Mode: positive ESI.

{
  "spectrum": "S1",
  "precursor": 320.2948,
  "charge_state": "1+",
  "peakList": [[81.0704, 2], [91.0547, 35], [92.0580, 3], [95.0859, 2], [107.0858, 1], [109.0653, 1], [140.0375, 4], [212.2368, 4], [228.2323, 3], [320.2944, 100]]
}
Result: Likely formula C21H38NO ([M]+, ion C21H38NO+). Likely class: Benzene and substituted derivatives. tR 4.7 min.
Possible structures for C21H38NO [M]+ (probability): benzyl-(2-hydroxydodecyl)-dimethylazanium, CCCCCCCCCCC(O)C[N+](C)(C)Cc1ccccc1, p=41% | none of these, p=59%

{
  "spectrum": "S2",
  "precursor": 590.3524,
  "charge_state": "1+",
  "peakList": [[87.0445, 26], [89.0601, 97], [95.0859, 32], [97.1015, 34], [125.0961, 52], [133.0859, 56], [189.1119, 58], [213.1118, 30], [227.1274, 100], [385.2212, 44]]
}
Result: Tentative composition C29H52NO11+. tR 5.0 min.

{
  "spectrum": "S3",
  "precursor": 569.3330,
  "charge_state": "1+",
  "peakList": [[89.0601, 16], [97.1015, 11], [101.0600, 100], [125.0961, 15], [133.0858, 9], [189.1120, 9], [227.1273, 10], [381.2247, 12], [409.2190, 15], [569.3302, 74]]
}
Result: By mass alone: 101.0600 C5H9O2+, 97.1015 C7H13+, 89.0601 C4H9O2+. Often a marker: 89.0601 (polyethylene glycol unit); isomers are possible. tR 4.7 min.

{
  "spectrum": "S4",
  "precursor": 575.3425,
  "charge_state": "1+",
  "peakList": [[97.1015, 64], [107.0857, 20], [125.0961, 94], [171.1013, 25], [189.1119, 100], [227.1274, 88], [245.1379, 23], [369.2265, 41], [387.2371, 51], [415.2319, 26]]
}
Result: Fragment formulas: 387.2371 C20H35O7+, 369.2265 C20H33O6+, 227.1274 C12H19O4+, 189.1119 C9H17O4+, 125.0961 C8H13O+, 97.1015 C7H13+. Tentative composition C29H51O11+. tR 4.8 min.

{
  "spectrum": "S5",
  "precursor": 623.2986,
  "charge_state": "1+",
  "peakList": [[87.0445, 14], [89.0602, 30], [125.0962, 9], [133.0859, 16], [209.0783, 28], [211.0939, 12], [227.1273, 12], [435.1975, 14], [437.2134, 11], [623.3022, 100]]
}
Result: By mass alone: 125.0962 C8H13O+, 89.0602 C4H9O2+, 87.0445 C4H7O2+. Often a marker: 89.0602 (polyethylene glycol unit); isomers are possible. tR 4.8 min.

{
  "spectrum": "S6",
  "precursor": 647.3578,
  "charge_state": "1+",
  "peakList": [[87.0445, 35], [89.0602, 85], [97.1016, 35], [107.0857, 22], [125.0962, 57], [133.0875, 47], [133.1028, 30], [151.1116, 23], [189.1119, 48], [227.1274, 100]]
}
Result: By mass alone: 125.0962 C8H13O+, 97.1016 C7H13+, 89.0602 C4H9O2+. Often a marker: 89.0602 (polyethylene glycol unit); isomers are possible. tR 4.7 min.

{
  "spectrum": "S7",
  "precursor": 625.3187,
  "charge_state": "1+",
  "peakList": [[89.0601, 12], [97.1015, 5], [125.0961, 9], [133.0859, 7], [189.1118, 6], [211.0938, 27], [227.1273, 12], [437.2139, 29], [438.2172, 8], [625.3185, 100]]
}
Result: Tentative composition C30H50NaO12+. tR 4.9 min.

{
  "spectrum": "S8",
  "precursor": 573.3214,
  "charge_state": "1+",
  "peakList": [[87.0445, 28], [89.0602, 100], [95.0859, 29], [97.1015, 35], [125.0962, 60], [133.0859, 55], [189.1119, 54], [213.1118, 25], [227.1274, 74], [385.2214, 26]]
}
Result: By mass alone: 125.0962 C8H13O+, 97.1015 C7H13+, 89.0602 C4H9O2+. Often a marker: 89.0602 (polyethylene glycol unit); isomers are possible. Ranked ion formulas (unconfirmed): C27H50NaO11+ 0.09. tR 5.0 min.

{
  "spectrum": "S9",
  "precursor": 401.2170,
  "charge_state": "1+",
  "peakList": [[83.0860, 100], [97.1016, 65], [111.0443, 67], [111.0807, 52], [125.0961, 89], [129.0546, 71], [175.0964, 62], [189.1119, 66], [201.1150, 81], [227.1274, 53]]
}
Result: Possibly a dimer of the ion at 201.1150. By mass alone: 111.0443 C6H7O2+, 97.1016 C7H13+, 83.0860 C6H11+. tR 4.8 min.

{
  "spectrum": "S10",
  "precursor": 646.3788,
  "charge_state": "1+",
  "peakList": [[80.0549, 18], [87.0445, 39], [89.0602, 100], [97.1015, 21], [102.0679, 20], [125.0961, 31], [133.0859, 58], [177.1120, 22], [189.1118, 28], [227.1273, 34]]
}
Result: Tentative composition C32H56NO12+. Another ion of the same compound would help confirm this. tR 4.9 min.

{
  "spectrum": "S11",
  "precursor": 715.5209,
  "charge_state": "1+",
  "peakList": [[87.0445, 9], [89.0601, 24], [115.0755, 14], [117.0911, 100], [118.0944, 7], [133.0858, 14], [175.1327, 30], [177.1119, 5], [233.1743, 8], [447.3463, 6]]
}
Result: Tentatively PPG (12), CC(O)COC(C)COC(C)COC(C)COC(C)COC(C)COC(C)COC(C)COC(C)COC(C)COC(C)COC(C)CO (C36H74O13, [M+H]+). Likely class: Organooxygen compounds. This scan alone may not settle the call. tR 5.0 min.
Possible structures for C36H74O13 [M+H]+ (probability): PPG (12), CC(O)COC(C)COC(C)COC(C)COC(C)COC(C)COC(C)COC(C)COC(C)COC(C)COC(C)COC(C)CO, p=60% | none of these, p=40%

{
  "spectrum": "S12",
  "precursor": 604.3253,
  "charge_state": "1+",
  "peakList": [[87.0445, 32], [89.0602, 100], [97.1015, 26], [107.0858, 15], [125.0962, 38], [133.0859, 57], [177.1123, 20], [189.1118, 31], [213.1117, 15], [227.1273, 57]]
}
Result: By mass alone: 125.0962 C8H13O+, 89.0602 C4H9O2+, 87.0445 C4H7O2+. Often a marker: 89.0602 (polyethylene glycol unit); isomers are possible. Ranked ion formulas (unconfirmed): C29H51NO10P+ 0.36. tR 4.7 min.

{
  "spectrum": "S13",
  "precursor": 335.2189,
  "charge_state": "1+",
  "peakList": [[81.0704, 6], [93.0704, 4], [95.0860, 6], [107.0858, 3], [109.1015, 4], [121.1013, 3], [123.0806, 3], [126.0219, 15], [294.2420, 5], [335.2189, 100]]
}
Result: Likely formula C18H32O4 ([M+Na]+, ion C18H32NaO4+). This scan alone may not settle the call. tR 4.9 min.

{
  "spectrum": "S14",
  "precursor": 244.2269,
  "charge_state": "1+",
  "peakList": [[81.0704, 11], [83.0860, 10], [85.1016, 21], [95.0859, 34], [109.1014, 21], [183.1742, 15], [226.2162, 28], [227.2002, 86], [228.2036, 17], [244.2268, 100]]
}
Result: Mass differences fit NH3 to 227.2002, H2O to 226.2162. Tentatively N-(3-hydroxypropyl)undecanamide, CCCCCCCCCCC(=O)NCCCO or a related isomer (C14H29NO2, [M+H]+). Likely class: Organonitrogen compounds. tR 5.0 min.
Possible structures for C14H29NO2 [M+H]+ (probability): N-lauroylethanolamine, CCCCCCCCCCCC(=O)NCCO, p=30% | N-(3-hydroxypropyl)undecanamide, CCCCCCCCCCC(=O)NCCCO, p=11% | 2-aminoethyl dodecanoate, CCCCCCCCCCCC(=O)OCCN, p=5% | none of these, p=54%

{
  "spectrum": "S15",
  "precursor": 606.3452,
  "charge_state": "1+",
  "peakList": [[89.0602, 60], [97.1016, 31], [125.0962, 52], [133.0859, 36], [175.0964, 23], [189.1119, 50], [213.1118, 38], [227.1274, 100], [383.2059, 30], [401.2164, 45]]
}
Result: Tentative composition C29H52NO12+. tR 4.8 min.

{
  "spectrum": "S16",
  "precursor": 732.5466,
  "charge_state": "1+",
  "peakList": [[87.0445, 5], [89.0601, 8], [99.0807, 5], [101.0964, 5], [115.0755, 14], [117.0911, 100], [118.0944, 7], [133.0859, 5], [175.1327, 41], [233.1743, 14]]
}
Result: Fragment formulas: 233.1743 C12H25O4+, 175.1327 C9H19O3+, 117.0911 C6H13O2+. Tentatively PPG (12), CC(O)COC(C)COC(C)COC(C)COC(C)COC(C)COC(C)COC(C)COC(C)COC(C)COC(C)COC(C)CO (C36H74O13, [M+NH4]+). Likely class: Organooxygen compounds. tR 5.0 min.
Possible structures for C36H74O13 [M+NH4]+ (probability): PPG (12), CC(O)COC(C)COC(C)COC(C)COC(C)COC(C)COC(C)COC(C)COC(C)COC(C)COC(C)COC(C)CO, p=69% | OCCCOCCCOCCCOCCCOCCCOCCCOCCCOCCCOCCCOCCCOCCCOCCCO, p=5% | none of these, p=26%

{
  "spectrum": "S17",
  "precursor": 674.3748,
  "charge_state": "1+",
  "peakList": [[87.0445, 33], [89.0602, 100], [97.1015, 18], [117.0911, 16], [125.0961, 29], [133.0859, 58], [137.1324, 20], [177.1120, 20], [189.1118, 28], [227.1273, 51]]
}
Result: Tentative composition C33H56NO13+. Another ion of the same compound would help confirm this. tR 5.0 min.

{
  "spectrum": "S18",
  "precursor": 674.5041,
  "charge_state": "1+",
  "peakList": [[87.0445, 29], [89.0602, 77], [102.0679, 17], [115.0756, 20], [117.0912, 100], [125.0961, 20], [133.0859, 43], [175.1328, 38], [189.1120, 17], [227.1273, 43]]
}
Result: Tentatively PPG (11), CC(O)COC(C)COC(C)COC(C)COC(C)COC(C)COC(C)COC(C)COC(C)COC(C)COC(C)CO (C33H68O12, [M+NH4]+). Likely class: Organooxygen compounds. tR 4.9 min.
Possible structures for C33H68O12 [M+NH4]+ (probability): PPG (11), CC(O)COC(C)COC(C)COC(C)COC(C)COC(C)COC(C)COC(C)COC(C)COC(C)COC(C)CO, p=50% | none of these, p=50%

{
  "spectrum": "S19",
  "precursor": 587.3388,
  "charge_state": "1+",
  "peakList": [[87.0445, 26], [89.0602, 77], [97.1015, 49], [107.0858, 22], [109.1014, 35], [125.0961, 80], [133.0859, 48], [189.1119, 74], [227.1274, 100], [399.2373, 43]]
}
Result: Fragment formulas: 227.1274 C12H19O4+, 125.0961 C8H13O+. Tentative composition C30H51O11+. tR 5.0 min.

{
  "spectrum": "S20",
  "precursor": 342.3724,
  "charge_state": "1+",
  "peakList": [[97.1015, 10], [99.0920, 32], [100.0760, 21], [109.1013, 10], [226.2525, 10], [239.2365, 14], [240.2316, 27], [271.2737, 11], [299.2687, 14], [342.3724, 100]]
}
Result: Tentative composition C22H48NO+. The call may need more than this one scan. tR 5.0 min.

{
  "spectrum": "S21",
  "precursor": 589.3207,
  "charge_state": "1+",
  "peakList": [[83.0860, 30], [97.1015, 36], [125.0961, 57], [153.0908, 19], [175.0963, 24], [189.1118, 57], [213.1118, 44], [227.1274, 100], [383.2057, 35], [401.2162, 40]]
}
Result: Tentative composition C29H49O12+. tR 4.8 min.

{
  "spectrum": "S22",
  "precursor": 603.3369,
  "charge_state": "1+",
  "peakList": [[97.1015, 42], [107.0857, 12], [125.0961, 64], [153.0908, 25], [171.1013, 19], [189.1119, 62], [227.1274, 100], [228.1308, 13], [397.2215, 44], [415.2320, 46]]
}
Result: Fragment formulas: 415.2320 C21H35O8+, 227.1274 C12H19O4+, 189.1119 C9H17O4+, 125.0961 C8H13O+. Tentative composition C30H51O12+. tR 4.9 min.

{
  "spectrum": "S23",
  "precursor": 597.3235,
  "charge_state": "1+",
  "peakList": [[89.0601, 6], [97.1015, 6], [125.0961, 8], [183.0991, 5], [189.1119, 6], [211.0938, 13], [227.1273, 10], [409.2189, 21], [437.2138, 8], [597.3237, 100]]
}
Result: Tentative composition C29H50NaO11+. tR 4.8 min.

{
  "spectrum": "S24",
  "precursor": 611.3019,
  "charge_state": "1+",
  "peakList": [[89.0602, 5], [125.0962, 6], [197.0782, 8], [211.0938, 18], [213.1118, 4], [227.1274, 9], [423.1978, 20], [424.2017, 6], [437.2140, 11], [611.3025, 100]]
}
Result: Main product ions: 437.2140 C21H34NaO8+, 423.1978 C20H32NaO8+, 211.0938 C9H16NaO4+. Tentative composition C29H48NaO12+. tR 4.8 min.

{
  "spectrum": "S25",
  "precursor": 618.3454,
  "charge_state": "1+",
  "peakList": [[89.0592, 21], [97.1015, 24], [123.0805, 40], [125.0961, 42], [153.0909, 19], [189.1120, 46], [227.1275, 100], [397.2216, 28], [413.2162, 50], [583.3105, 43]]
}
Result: Mass differences fit H2O + NH3 to 583.3105. By mass alone: 97.1015 C7H13+, 89.0592 C4H9O2+. Often a marker: 89.0592 (polyethylene glycol unit); isomers are possible. tR 4.8 min.

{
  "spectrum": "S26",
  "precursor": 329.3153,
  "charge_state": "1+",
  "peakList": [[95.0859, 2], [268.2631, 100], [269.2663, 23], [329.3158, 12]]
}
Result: Tentatively N,N-dimethyl-3-(tetradecanoylamino)propan-1-amine oxide, CCCCCCCCCCCCCC(=O)NCCC[N+](C)(C)[O-] or a related isomer (C19H40N2O2, [M+H]+). Likely class: Fatty Acyls. tR 5.0 min.
Possible structures for C19H40N2O2 [M+H]+ (probability): N,N-dimethyl-3-(tetradecanoylamino)propan-1-amine oxide, CCCCCCCCCCCCCC(=O)NCCC[N+](C)(C)[O-], p=62% | none of these, p=38%

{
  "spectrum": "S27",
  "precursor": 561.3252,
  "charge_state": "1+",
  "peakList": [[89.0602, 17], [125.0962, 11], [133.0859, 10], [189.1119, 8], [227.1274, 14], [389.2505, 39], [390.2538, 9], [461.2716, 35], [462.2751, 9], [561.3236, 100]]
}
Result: By mass alone: 125.0962 C8H13O+, 89.0602 C4H9O2+. Often a marker: 89.0602 (polyethylene glycol unit); isomers are possible. tR 4.7 min.

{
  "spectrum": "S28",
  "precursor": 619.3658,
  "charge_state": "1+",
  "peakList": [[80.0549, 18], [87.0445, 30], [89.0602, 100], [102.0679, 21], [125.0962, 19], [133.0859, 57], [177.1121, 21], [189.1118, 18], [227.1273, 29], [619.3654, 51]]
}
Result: By mass alone: 125.0962 C8H13O+, 89.0602 C4H9O2+, 87.0445 C4H7O2+. Often a marker: 89.0602 (polyethylene glycol unit); isomers are possible. tR 5.0 min.

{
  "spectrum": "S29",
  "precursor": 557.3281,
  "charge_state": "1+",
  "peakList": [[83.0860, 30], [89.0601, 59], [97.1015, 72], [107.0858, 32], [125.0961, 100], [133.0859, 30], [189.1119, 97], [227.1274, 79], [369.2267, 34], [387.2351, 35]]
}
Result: Tentative composition C29H49O10+. Another ion of the same compound would help confirm this. tR 4.8 min.

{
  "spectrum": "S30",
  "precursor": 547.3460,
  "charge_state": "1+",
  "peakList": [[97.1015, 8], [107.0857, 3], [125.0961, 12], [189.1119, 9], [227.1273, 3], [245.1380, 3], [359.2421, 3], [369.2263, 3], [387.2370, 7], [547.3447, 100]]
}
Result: By mass alone: 107.0857 C8H11+, 97.1015 C7H13+. Ranked ion formulas (unconfirmed): C28H51O10+ 0.88. If right, neutral C28H50O10, [M+H]+. tR 4.7 min.

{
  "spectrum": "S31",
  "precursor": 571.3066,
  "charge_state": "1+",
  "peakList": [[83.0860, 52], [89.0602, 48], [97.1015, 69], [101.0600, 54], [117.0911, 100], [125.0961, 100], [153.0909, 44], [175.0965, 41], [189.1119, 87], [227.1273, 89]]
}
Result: By mass alone: 117.0911 C6H13O2+, 101.0600 C5H9O2+, 97.1015 C7H13+. Ranked ion formulas (unconfirmed): C24H47N2O13+ 0.26. tR 4.8 min.

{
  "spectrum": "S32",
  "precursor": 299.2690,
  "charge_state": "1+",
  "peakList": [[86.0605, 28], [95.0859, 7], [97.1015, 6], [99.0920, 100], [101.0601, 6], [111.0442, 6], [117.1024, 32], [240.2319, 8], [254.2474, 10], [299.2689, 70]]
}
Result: Mass differences fit CH3NO to 254.2474. Tentative composition C17H35N2O2+. tR 4.7 min.

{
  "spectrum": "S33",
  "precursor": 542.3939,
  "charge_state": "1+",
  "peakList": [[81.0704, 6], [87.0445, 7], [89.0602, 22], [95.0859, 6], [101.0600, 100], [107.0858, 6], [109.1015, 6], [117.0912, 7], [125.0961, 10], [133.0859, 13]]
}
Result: By mass alone: 101.0600 C5H9O2+, 89.0602 C4H9O2+, 87.0445 C4H7O2+. Often a marker: 89.0602 (polyethylene glycol unit); isomers are possible. tR 4.8 min.

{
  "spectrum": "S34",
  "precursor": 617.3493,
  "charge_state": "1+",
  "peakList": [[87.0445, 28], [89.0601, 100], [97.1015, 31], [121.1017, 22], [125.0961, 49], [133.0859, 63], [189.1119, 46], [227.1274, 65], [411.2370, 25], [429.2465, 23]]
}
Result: Tentative composition C31H53O12+. tR 5.0 min.

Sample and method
Source given for the study: environmental samples
Mass spectrometer: Q Exactive
Study design: Samples were analyzed by untargeted data-dependent MS/MS to profile the chemicals of the indoor habitat. The runs include blanks and a QC, and no treatment comparison is designed.
Extract: 50% ethanol swab
Material: surface swab
Setting: roommates apartment
Title: MS Human Habitat Group 4
Accession: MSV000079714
